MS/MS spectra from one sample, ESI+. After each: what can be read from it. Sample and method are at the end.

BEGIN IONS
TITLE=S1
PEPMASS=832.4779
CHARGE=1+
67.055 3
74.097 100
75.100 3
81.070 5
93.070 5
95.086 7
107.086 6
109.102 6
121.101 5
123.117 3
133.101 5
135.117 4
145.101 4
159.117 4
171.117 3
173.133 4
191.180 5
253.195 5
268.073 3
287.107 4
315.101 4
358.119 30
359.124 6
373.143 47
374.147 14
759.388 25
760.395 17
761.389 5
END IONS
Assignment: Small ions: 109.102 C8H13+, 107.086 C8H11+, 95.086 C7H11+, 93.070 C7H9+, 81.070 C6H9+, 74.097 C4H12N+. No confident formula. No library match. Observed at 687 s.

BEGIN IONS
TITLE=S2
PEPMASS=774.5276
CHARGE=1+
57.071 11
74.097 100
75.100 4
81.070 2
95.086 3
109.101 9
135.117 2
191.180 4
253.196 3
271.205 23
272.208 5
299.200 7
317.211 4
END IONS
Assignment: Small ions: 109.101 C8H13+, 74.097 C4H12N+. No confident formula. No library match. Observed at 688 s.

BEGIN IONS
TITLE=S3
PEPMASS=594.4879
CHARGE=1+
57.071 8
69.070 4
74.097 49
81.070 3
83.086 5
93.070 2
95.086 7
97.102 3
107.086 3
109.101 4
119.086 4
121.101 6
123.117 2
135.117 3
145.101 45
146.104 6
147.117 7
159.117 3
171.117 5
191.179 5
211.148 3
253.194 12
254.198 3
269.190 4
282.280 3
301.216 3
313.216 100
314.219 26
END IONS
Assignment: Formula candidates: C39H64NO3+ 0.76. If C39H64NO3+: main product ions: 313.216 C21H29O2+, 269.190 C19H25O+, 191.179 C14H23+, 171.117 C13H15+, 119.086 C9H11+, 109.101 C8H13+, 95.086 C7H11+, 83.086 C6H11+, 74.097 C4H12N+, 69.070 C5H9+, 57.071 C4H9+. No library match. Observed at 689 s.

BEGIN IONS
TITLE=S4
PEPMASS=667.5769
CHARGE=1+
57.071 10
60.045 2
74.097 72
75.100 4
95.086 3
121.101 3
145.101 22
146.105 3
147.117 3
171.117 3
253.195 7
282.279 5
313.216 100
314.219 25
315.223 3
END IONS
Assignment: Small ions: 74.097 C4H12N+. No confident formula. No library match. Observed at 689 s.

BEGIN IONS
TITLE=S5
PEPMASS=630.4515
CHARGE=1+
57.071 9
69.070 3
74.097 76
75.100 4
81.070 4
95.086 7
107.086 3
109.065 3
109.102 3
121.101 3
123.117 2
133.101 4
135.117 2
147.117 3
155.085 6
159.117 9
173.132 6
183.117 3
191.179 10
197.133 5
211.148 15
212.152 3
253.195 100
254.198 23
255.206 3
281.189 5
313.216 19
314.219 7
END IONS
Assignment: Small ions: 155.085 C12H11+, 95.086 C7H11+, 74.097 C4H12N+. No confident formula. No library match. Observed at 689 s.

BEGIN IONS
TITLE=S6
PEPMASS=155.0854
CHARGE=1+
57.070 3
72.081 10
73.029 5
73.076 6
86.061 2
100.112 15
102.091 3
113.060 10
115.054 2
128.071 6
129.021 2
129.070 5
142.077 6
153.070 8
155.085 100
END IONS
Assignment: Tentative composition C12H11+. Possibly formed in the source. Observed at 691 s.

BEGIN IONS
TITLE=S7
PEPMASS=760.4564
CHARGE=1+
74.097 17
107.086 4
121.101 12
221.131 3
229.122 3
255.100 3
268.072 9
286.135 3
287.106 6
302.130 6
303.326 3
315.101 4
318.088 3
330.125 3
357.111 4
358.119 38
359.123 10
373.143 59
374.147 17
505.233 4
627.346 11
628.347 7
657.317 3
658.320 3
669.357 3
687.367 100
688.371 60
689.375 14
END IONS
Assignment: Small ions: 74.097 C4H12N+. No confident formula. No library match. Observed at 691 s.

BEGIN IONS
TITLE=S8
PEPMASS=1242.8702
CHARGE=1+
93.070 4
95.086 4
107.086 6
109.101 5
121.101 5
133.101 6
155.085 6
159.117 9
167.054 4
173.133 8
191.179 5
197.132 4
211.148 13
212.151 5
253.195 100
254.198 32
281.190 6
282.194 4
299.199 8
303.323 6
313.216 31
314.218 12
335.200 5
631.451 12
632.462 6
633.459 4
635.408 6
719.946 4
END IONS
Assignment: Small ions: 107.086 C8H11+. No confident formula. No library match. Observed at 691 s.

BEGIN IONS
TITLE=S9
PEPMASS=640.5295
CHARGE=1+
57.071 11 C4H9+
74.097 100
75.100 4
81.071 3
95.086 5 C7H11+
107.086 3
109.101 5 C8H13+
111.117 3
121.101 3
131.086 4
133.101 3
135.117 3
145.101 3
159.117 3
173.132 3
191.179 42 C14H23+
192.183 7
211.148 3
217.195 5 C16H25+
235.205 6 C16H27O+
253.195 13 C19H25+
255.210 4
299.200 43 C20H27O2+
300.203 10
313.215 3
315.231 4 C21H31O2+
358.120 4
373.142 5
END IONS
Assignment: Tentative composition C41H70NO4+. Observed at 691 s.

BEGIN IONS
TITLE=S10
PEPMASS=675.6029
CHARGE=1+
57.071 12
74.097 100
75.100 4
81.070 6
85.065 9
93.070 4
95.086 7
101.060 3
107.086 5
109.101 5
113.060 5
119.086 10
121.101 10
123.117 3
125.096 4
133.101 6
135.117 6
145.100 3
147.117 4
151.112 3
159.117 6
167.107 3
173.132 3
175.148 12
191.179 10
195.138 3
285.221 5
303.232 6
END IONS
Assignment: Small ions: 119.086 C9H11+, 113.060 C6H9O2+, 109.101 C8H13+, 107.086 C8H11+, 95.086 C7H11+, 85.065 C5H9O+, 81.070 C6H9+, 74.097 C4H12N+. Formula candidates: C42H79N2O4+ 0.49. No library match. Observed at 692 s.

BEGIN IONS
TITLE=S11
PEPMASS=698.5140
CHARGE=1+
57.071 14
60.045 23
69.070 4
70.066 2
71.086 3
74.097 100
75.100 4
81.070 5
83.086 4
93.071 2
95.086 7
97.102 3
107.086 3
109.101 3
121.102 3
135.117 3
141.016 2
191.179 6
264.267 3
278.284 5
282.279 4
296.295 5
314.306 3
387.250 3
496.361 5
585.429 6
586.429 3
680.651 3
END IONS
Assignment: Small ions: 95.086 C7H11+, 74.097 C4H12N+. Formula candidates: C46H68NO4+ 0.48. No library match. Observed at 692 s.

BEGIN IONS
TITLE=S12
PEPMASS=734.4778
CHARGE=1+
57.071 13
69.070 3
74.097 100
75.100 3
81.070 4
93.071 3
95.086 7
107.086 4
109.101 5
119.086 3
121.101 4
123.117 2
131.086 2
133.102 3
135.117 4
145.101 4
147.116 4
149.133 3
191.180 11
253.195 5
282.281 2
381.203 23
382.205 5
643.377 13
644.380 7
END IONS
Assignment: Small ions: 95.086 C7H11+, 74.097 C4H12N+. No confident formula. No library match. Observed at 693 s.

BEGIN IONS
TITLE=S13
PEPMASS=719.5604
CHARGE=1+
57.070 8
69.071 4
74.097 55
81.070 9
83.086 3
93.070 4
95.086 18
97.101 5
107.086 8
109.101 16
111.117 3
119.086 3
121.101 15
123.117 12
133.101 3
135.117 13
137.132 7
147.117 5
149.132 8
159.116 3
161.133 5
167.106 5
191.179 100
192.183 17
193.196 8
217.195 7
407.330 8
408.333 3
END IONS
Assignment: Small ions: 149.132 C11H17+, 137.132 C10H17+, 109.101 C8H13+, 107.086 C8H11+, 97.101 C7H13+, 95.086 C7H11+, 81.070 C6H9+, 74.097 C4H12N+. No confident formula. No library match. Observed at 694 s.

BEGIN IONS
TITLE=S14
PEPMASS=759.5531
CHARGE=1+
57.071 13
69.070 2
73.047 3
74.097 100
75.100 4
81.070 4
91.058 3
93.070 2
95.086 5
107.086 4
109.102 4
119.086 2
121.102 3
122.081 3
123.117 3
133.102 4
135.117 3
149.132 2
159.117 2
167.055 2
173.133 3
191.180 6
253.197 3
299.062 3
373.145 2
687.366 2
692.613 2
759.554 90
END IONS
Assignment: Small ions: 95.086 C7H11+, 74.097 C4H12N+. No confident formula. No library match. Observed at 695 s.

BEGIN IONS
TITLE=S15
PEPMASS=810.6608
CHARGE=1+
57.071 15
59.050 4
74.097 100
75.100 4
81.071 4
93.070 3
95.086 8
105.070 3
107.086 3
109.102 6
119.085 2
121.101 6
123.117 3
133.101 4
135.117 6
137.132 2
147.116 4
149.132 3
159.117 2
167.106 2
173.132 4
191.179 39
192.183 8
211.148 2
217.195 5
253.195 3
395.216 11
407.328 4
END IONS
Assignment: Small ions: 109.102 C8H13+, 95.086 C7H11+, 74.097 C4H12N+. No confident formula. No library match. Observed at 695 s.

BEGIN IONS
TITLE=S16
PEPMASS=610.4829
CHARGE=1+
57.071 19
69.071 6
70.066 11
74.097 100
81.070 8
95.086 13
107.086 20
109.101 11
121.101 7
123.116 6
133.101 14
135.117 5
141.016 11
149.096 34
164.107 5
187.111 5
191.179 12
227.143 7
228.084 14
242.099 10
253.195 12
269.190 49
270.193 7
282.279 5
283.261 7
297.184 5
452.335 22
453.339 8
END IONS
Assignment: Small ions: 109.101 C8H13+, 107.086 C8H11+, 95.086 C7H11+, 81.070 C6H9+, 74.097 C4H12N+. No confident formula. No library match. Observed at 696 s.

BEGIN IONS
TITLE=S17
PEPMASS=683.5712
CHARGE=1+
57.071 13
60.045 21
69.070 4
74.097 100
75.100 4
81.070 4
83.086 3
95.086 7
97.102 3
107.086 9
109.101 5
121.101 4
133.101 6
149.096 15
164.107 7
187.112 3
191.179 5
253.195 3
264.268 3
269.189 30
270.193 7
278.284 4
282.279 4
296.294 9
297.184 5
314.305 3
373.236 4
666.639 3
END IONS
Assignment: Small ions: 107.086 C8H11+, 95.086 C7H11+, 74.097 C4H12N+. No confident formula. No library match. Observed at 696 s.

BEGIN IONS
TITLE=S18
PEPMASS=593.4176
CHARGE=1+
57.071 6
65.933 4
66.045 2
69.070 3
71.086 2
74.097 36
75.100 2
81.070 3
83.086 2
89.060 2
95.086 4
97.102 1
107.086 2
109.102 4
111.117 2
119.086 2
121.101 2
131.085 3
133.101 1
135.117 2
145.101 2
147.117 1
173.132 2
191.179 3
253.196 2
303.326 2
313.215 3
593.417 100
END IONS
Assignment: Small ions: 119.086 C9H11+, 111.117 C8H15+, 109.102 C8H13+, 95.086 C7H11+, 81.070 C6H9+, 74.097 C4H12N+, 69.070 C5H9+. No confident formula. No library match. Observed at 696 s.

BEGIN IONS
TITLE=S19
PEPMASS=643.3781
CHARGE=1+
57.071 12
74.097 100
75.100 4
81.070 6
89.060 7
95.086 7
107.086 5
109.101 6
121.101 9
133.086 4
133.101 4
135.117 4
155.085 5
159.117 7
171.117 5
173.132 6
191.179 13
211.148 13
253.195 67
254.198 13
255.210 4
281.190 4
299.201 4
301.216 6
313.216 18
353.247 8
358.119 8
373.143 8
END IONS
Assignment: Small ions: 171.117 C13H15+, 109.101 C8H13+, 95.086 C7H11+, 89.060 C4H9O2+, 81.070 C6H9+, 74.097 C4H12N+. No confident formula. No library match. Observed at 697 s.

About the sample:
Source given for the study: environmental samples
Acquired on: Q Exactive HF
Preparation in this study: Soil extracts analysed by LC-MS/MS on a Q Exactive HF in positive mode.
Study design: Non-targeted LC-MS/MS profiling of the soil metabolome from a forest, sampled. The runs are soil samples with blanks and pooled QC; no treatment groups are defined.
Method: positive mode LC-MS/MS, Q Exactive HF
Material: forest soil
Setting: forest
Data set: Tuebingen Forest Soil Meta-Metabolome
Repository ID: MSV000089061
